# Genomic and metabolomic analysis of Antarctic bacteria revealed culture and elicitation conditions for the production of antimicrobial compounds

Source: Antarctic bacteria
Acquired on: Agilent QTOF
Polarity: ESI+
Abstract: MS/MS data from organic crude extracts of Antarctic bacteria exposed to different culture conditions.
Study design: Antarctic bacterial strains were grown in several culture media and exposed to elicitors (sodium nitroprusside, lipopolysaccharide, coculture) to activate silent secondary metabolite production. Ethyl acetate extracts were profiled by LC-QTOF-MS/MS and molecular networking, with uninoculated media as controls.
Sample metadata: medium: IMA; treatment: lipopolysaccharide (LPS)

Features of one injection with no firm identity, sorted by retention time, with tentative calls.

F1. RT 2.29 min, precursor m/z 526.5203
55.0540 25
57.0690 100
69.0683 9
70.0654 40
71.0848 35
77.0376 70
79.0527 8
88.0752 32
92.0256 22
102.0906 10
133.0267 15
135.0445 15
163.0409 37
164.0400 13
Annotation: The ion is C33H68NO3+. A better scan would help confirm this. Estimated probability 0.94.
Peak formulas, by exact mass: 79.0527 C6H7+; 77.0376 C6H5+; 71.0848 C5H11+; 69.0683 C5H9+; 57.0690 C4H9+; 55.0540 C4H7+

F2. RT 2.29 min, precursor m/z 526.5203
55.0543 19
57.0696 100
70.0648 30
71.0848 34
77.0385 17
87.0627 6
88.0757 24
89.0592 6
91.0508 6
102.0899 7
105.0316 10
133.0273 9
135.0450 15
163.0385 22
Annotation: The ion is C33H68NO3+. A better scan would help confirm this. Estimated probability 0.94.
Peak formulas, by exact mass: 77.0385 C6H5+; 71.0848 C5H11+; 57.0696 C4H9+; 55.0543 C4H7+

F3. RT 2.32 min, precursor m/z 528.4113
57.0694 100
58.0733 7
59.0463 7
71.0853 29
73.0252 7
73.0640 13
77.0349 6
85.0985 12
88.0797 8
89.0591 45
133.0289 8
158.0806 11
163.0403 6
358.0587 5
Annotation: Tentatively CCCCCCCCCCOCCOCCOCCOCCOCCOCCOCCOCCO or a related isomer (C26H54O9, [M+NH4]+). Likely class: Organooxygen compounds. Estimated probability 0.60.
Candidates for C26H54O9 [M+NH4]+, with the chance of each: CCCCCCCCCCOCCOCCOCCOCCOCCOCCOCCOCCO: 0.60; something else: 0.40
Peak formulas, by exact mass: 158.0806 C7H12NO3+; 133.0289 C8H5O2+; 89.0591 C4H9O2+; 73.0640 C4H9O+; 71.0853 C5H11+; 57.0694 C4H9+

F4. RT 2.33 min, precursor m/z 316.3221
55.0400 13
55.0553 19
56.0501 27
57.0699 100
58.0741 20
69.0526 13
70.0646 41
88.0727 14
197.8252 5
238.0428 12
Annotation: Tentatively 2-[2-hydroxyethyl(pentadecyl)amino]ethanol, CCCCCCCCCCCCCCCN(CCO)CCO or a related isomer (C19H41NO2, [M+H]+). Likely class: Organonitrogen compounds. Estimated probability 0.54.
Candidates for C19H41NO2 [M+H]+, with the chance of each: 2-[2-hydroxyethyl(pentadecyl)amino]ethanol, CCCCCCCCCCCCCCCN(CCO)CCO: 0.54; something else: 0.46
Peak formulas, by exact mass: 70.0646 C4H8N+; 57.0699 C4H9+; 56.0501 C3H6N+; 55.0553 C4H7+

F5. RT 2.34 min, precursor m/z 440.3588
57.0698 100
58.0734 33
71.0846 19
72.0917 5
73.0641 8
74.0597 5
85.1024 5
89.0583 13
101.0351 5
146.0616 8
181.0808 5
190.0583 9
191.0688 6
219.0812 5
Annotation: C22H50NO7+; most likely C22H46O7 as [M+NH4]+. No structure assigned. Estimated probability 0.80.
Candidates for C22H46O7 [M+NH4]+, with the chance of each: CCCCCCCCCCOCCOCCOCCOCCOCCOCCO: 0.50; something else: 0.50
Peak formulas, by exact mass: 89.0583 C4H9O2+; 85.1024 C6H13+; 73.0641 C4H9O+; 71.0846 C5H11+; 57.0698 C4H9+

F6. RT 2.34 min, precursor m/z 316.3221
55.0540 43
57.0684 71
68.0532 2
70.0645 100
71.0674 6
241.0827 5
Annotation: Tentatively 2-[2-hydroxyethyl(pentadecyl)amino]ethanol, CCCCCCCCCCCCCCCN(CCO)CCO or a related isomer (C19H41NO2, [M+H]+). Likely class: Organonitrogen compounds. Estimated probability 0.55.
Candidates for C19H41NO2 [M+H]+, with the chance of each: 2-[2-hydroxyethyl(pentadecyl)amino]ethanol, CCCCCCCCCCCCCCCN(CCO)CCO: 0.55; something else: 0.45
Peak formulas, by exact mass: 70.0645 C4H8N+; 57.0684 C4H9+; 55.0540 C4H7+

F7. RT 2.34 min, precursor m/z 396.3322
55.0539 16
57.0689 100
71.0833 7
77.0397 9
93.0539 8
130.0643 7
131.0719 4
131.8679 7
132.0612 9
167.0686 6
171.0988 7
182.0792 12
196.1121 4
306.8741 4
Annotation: Ion formula probably C20H46NO6+. Estimated probability 0.54.
Candidates for C20H42O6 [M+NH4]+, with the chance of each: CCCCCCOCCOCCOCCOCCOCCOCCCC: 0.06; 2-[2-[2-[2-(2-decoxyethoxy)ethoxy]ethoxy]ethoxy]ethanol, CCCCCCCCCCOCCOCCOCCOCCOCCO: 0.05; CCCCC(CC)COCCOCCOCCOCCOCCOCC (in silico): 0.05; CCCCCCCCOCCOCCOCCOCCOCCOCC: 0.03; something else: 0.81
Peak formulas, by exact mass: 93.0539 C3H9O3+; 77.0397 C6H5+; 57.0689 C4H9+; 55.0539 C4H7+

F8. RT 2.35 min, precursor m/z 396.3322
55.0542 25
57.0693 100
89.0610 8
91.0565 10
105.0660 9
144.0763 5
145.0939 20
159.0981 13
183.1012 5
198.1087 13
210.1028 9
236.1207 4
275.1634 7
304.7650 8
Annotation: C20H46NO6+; most likely C20H42O6 as [M+NH4]+. No structure assigned. A better scan would help confirm this. Estimated probability 0.71.
Candidates for C20H42O6 [M+NH4]+, with the chance of each: 2-[2-[2-[2-(2-decoxyethoxy)ethoxy]ethoxy]ethoxy]ethanol, CCCCCCCCCCOCCOCCOCCOCCOCCO: 0.27; 2-[2-[12-[2-(2-hydroxyethoxy)ethoxy]dodecoxy]ethoxy]ethanol, OCCOCCOCCCCCCCCCCCCOCCOCCO: 0.06; something else: 0.67
Peak formulas, by exact mass: 183.1012 C10H15O3+; 89.0610 C4H9O2+; 57.0693 C4H9+; 55.0542 C4H7+
